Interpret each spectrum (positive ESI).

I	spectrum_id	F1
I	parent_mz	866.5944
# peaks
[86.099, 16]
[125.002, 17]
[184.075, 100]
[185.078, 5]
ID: Tentatively the lipid PC 40:6;O2 (C48H84NO10P, [M+H]+). Confidence 0.70. RT 5.3 min.

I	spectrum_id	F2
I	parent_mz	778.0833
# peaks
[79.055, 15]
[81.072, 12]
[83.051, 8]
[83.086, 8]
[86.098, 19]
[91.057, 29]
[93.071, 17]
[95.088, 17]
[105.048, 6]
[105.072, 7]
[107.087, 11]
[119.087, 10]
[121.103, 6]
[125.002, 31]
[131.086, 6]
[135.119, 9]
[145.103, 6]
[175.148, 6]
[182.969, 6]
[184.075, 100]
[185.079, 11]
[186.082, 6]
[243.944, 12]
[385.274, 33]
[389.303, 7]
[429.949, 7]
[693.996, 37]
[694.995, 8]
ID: Fragments with one fitting formula: 131.086 C10H11+, 119.087 C9H11+, 83.086 C6H11+. Formula: undetermined. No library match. RT 8.5 min.

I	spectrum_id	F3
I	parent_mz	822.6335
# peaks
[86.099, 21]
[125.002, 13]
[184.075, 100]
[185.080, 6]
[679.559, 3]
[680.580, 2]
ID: Probably PC O-40:5, C48H88NO7P, as [M+H]+. Confidence 0.87. RT 6.9 min.

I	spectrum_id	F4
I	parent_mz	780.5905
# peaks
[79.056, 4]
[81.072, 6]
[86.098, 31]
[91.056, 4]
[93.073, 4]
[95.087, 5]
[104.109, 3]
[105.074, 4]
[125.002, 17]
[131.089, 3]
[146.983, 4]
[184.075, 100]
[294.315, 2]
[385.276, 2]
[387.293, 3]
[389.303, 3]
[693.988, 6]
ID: C45H83NO7P+; most likely C45H82NO7P as [M+H]+. No structure assigned. Class: Glycerophospholipids. Confidence 0.81. RT 8.6 min.
Fragment ions: 146.983 C4H4O4P+ | 95.087 C7H11+

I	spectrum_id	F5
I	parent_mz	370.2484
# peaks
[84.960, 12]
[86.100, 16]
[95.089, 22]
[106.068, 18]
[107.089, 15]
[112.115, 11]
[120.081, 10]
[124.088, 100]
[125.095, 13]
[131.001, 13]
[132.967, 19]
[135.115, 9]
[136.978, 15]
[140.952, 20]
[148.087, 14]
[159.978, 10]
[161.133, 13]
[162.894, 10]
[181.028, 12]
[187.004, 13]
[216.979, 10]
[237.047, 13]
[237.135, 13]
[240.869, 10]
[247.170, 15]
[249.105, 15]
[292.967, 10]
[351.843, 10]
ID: Fragments with one fitting formula: 161.133 C12H17+, 120.081 C8H10N+. Formula: undetermined. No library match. RT 9.0 min.

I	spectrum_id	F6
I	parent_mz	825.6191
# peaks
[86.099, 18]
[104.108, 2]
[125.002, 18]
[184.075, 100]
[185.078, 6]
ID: Best ion formula, uncertain: C47H87NO8P+. RT 6.7 min.

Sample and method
Source: Mus musculus
MS platform: maXis
Preparation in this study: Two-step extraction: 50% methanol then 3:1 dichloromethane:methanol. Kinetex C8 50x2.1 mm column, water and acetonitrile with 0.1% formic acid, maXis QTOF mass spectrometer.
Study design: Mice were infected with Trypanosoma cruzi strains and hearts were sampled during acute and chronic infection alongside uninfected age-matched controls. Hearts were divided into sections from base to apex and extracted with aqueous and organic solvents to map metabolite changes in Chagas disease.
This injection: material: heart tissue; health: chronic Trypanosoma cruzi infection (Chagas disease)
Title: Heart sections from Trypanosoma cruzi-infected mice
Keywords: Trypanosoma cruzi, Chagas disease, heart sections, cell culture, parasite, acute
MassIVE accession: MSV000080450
